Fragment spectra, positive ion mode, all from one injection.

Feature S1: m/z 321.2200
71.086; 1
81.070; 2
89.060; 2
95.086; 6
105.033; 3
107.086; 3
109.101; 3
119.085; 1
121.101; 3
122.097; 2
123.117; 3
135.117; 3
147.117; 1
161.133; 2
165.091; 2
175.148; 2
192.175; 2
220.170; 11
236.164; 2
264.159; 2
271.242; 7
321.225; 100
By mass alone: 161.133 C12H17+, 147.117 C11H15+, 135.117 C10H15+, 123.117 C9H15+, 121.101 C9H13+, 119.085 C9H11+, 109.101 C8H13+, 107.086 C8H11+, 95.086 C7H11+, 89.060 C4H9O2+, 81.070 C6H9+, 71.086 C5H11+. Commonly read as 89.060 (polyethylene glycol unit), though other structures fit. No confident formula. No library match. It comes off at 5.5 min.

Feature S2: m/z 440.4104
57.070; 8 [C4H9+]
59.050; 4 [C3H7O+]
62.061; 20 [C2H8NO+]
71.086; 5 [C5H11+]
81.070; 4 [C6H9+]
83.086; 3
84.081; 4 [C5H10N+]
85.065; 8 [C5H9O+]
87.044; 23 [C4H7O2+]
89.060; 8
102.091; 25 [C5H12NO+]
123.117; 7 [C9H15+]
133.086; 4
184.169; 2
239.149; 3
240.152; 2
283.263; 59 [C18H35O2+]
284.266; 3
300.290; 13 [C18H38NO2+]
340.322; 87 [C21H42NO2+]
341.325; 7
440.410; 100 [C27H54NO3+ (precursor)]
C27H54NO3+; most likely C27H53NO3 as [M+H]+. No structure assigned. Confidence 0.85. It comes off at 5.5 min.
Ranked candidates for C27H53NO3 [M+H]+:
  CCCCCCCCCCCCCCCC(=O)OCCN1C(C)(C)CC(O)CC1(C)C (in silico): 13%
  other: 87%

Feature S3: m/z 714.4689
72.045; 4
87.044; 3
107.049; 5 [C7H7O+ hydroxybenzyl]
141.066; 17 [C6H9N2O2+]
149.060; 3
159.077; 100 [C6H11N2O3+]
160.080; 2
219.175; 4
259.169; 18 [C17H23O2+]
260.173; 14
261.176; 2
307.129; 68 [C15H19N2O5+]
308.131; 4
325.139; 7 [C15H21N2O6+]
363.192; 7 [C19H27N2O5+]
455.180; 5
473.192; 61 [C24H29N2O8+]
474.195; 7
529.257; 4
Likely Antioxidant 697, CC(C)(C)c1cc(CCC(=O)OCCNC(=O)C(=O)NCCOC(=O)CCc2cc(C(C)(C)C)c(O)c(C(C)(C)C)c2)cc(C(C)(C)C)c1O (C40H60N2O8, [M+NH4]+). Likely class: Carboxylic acids and derivatives. Confidence 0.82. It comes off at 5.6 min.
Ranked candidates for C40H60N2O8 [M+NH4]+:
  Antioxidant 697, CC(C)(C)c1cc(CCC(=O)OCCNC(=O)C(=O)NCCOC(=O)CCc2cc(C(C)(C)C)c(O)c(C(C)(C)C)c2)cc(C(C)(C)C)c1O: 82%
  other: 18%

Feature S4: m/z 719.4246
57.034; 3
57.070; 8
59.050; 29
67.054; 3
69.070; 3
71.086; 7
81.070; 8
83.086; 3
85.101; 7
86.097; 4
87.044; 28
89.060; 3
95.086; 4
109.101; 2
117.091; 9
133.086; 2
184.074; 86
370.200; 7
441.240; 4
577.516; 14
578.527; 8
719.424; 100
By mass alone: 87.044 C4H7O2+, 85.101 C6H13+, 81.070 C6H9+, 71.086 C5H11+, 59.050 C3H7O+, 57.070 C4H9+. No confident formula. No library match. It comes off at 5.6 min.

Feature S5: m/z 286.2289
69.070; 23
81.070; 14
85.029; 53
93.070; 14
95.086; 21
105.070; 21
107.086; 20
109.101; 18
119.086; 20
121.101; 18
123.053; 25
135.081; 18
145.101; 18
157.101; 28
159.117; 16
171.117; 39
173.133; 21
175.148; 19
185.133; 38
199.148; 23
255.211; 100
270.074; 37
By mass alone: 173.133 C13H17+, 171.117 C13H15+, 159.117 C12H15+, 157.101 C12H13+, 145.101 C11H13+, 121.101 C9H13+, 119.086 C9H11+, 109.101 C8H13+, 107.086 C8H11+, 105.070 C8H9+, 95.086 C7H11+, 93.070 C7H9+, 85.029 C4H5O2+, 81.070 C6H9+, 69.070 C5H9+. No confident formula. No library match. It comes off at 5.7 min.

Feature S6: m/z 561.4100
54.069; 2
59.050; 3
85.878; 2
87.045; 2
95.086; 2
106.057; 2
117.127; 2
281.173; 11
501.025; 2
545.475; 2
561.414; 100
By mass alone: 117.127 C7H17O+, 95.086 C7H11+, 87.045 C4H7O2+, 59.050 C3H7O+. No confident formula. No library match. It comes off at 5.8 min.

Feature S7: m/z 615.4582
59.050; 18 [C3H7O+]
87.044; 100 [C4H7O2+]
88.047; 3
119.085; 17 [C9H11+]
120.089; 2
227.200; 2
335.217; 3
337.235; 16 [C18H34NaO4+]
373.784; 2
437.823; 2
615.459; 44 [C36H64NaO6+ (precursor)]
Ion formula probably C36H64NaO6+. Confidence 0.51. It comes off at 5.9 min.

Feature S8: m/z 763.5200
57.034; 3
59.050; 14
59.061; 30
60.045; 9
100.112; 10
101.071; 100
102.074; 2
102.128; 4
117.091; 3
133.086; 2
Ion formula probably C38H76NaO13+. Another ion of the same compound would help confirm this. Much of the strong signal is not assigned to this ion. It comes off at 5.9 min.

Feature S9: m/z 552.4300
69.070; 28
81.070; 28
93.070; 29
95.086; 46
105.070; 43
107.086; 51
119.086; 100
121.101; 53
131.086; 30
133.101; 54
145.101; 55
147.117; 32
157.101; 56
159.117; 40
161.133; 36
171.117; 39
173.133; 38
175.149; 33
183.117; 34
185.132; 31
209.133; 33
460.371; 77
By mass alone: 173.133 C13H17+, 171.117 C13H15+, 161.133 C12H17+, 159.117 C12H15+, 157.101 C12H13+, 147.117 C11H15+, 145.101 C11H13+, 133.101 C10H13+, 131.086 C10H11+, 121.101 C9H13+, 119.086 C9H11+, 107.086 C8H11+, 105.070 C8H9+, 95.086 C7H11+, 93.070 C7H9+, 81.070 C6H9+, 69.070 C5H9+. No confident formula. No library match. It comes off at 7.1 min.

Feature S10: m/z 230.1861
70.065; 6 [C4H8N+]
98.060; 2
100.076; 3
118.087; 5 [C5H12NO2+]
118.949; 7
119.957; 6
120.965; 12
121.973; 27
125.107; 44 [C7H13N2+]
126.091; 91 [C7H12NO+]
136.960; 7
143.118; 18 [C7H15N2O+ (loss of C4H9NO)]
143.981; 3
144.989; 6
155.082; 6
162.998; 9
165.962; 32
183.973; 3
184.889; 6
185.129; 100 [C9H17N2O2+ (loss of C2H7N)]
188.979; 5
211.126; 3
Ion formula probably C11H24N3O2+. Confidence 0.56. It comes off at 7.2 min.
Ranked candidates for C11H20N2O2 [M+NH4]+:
  N-[3-(2-oxopyrrolidin-1-yl)propyl]butanamide, CCCC(=O)NCCCN1CCCC1=O: 20%
  other: 80%

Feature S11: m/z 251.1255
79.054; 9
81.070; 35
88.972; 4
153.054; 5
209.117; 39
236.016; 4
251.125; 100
By mass alone: 81.070 C6H9+, 79.054 C6H7+. Candidate ion formulas, none certain: C12H20NaO4+, score 0.08. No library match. It comes off at 7.4 min.

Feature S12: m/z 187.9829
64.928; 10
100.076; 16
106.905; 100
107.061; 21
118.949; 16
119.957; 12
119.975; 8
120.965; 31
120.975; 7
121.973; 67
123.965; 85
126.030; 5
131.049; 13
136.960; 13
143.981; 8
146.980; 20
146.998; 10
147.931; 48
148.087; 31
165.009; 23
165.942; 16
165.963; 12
Likely inorganic or metal-containing ion. Confidence 0.80. It comes off at 7.6 min.

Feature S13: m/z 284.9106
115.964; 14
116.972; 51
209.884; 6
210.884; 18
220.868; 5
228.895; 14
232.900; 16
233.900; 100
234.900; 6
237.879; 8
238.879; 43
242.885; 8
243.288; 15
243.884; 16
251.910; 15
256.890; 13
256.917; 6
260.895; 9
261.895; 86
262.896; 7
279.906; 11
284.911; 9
Likely inorganic or metal-containing ion. Confidence 0.80. It comes off at 7.7 min.

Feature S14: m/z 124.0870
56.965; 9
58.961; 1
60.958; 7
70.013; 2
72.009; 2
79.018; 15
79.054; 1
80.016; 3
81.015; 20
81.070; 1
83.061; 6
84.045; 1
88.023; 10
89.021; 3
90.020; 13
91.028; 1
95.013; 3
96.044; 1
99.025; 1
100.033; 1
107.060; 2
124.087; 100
Ion formula probably C6H10N3+. It comes off at 7.7 min.

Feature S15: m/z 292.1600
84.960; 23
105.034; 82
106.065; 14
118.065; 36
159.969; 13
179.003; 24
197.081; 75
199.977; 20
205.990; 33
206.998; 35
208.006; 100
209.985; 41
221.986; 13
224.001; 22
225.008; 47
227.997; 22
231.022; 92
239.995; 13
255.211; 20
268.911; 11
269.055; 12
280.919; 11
No confident formula. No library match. It comes off at 8.0 min.

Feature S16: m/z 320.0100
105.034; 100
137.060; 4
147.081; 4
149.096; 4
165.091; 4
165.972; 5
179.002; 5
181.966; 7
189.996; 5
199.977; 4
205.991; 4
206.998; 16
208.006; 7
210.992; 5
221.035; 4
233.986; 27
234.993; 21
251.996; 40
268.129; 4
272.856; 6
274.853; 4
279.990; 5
Candidate ion formulas, none certain: C10H11ClN3O5S+, score 0.11. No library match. It comes off at 8.4 min.

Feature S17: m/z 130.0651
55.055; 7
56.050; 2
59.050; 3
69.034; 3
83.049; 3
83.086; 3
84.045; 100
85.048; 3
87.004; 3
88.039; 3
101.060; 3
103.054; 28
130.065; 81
Mass differences fit HCN to 103.054. By mass alone: 103.054 C8H7+, 55.055 C4H7+. No confident formula. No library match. It comes off at 8.5 min.

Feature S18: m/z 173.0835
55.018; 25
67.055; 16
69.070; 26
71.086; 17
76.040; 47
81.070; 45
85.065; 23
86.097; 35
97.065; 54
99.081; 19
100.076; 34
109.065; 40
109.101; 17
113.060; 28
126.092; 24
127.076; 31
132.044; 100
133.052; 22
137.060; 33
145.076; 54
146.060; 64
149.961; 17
By mass alone: 145.076 C9H9N2+, 109.101 C8H13+, 86.097 C5H12N+, 81.070 C6H9+, 71.086 C5H11+, 69.070 C5H9+, 67.055 C5H7+. Commonly read as 86.097 (leucine or isoleucine immonium), though other structures fit. No confident formula. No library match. It comes off at 8.5 min.

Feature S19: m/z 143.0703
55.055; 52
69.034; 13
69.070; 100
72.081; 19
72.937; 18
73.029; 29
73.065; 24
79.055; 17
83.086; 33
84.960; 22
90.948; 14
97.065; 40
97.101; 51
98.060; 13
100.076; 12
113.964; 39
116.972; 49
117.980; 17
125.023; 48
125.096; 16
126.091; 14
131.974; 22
Composition C7H11O3+; not identified further. Another ion of the same compound would help confirm this. It comes off at 8.6 min.

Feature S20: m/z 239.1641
57.070; 32 [C4H9+]
67.055; 20 [C5H7+]
69.070; 21 [C5H9+]
71.086; 30 [C5H11+]
81.070; 34 [C6H9+]
83.086; 30 [C6H11+]
91.054; 22 [C7H7+]
93.070; 17 [C7H9+]
95.086; 40 [C7H11+]
105.070; 18 [C8H9+]
109.101; 25 [C8H13+]
119.085; 21 [C9H11+]
133.101; 19 [C10H13+]
134.096; 25
166.077; 18
175.148; 20 [C13H19+ (loss of CH2O2 + H2O)]
178.078; 22
193.102; 100
193.158; 18 [C13H21O+ (loss of CH2O2)]
203.143; 18 [C14H19O+ (loss of 2 H2O)]
221.117; 18
221.154; 30 [C14H21O2+ (loss of H2O)]
Composition C14H23O3+; not identified further. Confidence 0.99. It comes off at 8.6 min.

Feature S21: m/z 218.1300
56.050; 100 [C3H6N+]
69.070; 4 [C5H9+]
72.081; 8 [C4H10N+]
81.070; 9 [C6H9+]
84.045; 14 [C4H6NO+]
86.096; 9 [C5H12N+]
91.054; 10 [C7H7+]
97.076; 20 [C5H9N2+]
107.086; 5 [C8H11+]
119.086; 9 [C9H11+ (loss of C3H5N3O)]
125.096; 5 [C8H13O+ (loss of C4H3N3)]
135.080; 10 [C9H11O+ (loss of C3H5N3)]
136.076; 10 [C8H10NO+ (loss of C4H6N2)]
141.066; 8
145.101; 5 [C11H13+ (loss of CH3N3O)]
153.092; 8
157.101; 4
159.092; 4 [C10H11N2+ (loss of C2H5NO)]
171.081; 12
173.097; 5
190.953; 4
218.130; 14 [C12H16N3O+ (precursor)]
[M+H]+ of C12H15N3O; best candidate, uncertain: Noramidopyrine, CNc1c(C)n(C)n(-c2ccccc2)c1=O. Confidence 0.57. It comes off at 8.6 min.
Ranked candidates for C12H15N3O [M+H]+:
  Noramidopyrine, CNc1c(C)n(C)n(-c2ccccc2)c1=O: 57%
  other: 43%

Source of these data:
Species: Homo sapiens
Mass spectrometer: Q Exactive
Study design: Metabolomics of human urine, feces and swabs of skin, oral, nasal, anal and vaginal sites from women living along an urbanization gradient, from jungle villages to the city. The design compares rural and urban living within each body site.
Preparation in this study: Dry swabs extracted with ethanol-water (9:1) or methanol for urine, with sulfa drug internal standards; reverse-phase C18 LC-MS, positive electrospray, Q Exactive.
Material: urine
Extract: methanol
Method: C18 positive ESI, Q Exactive
Clinical group: healthy
Dataset: Amerindians UrbanizationGradient
Repository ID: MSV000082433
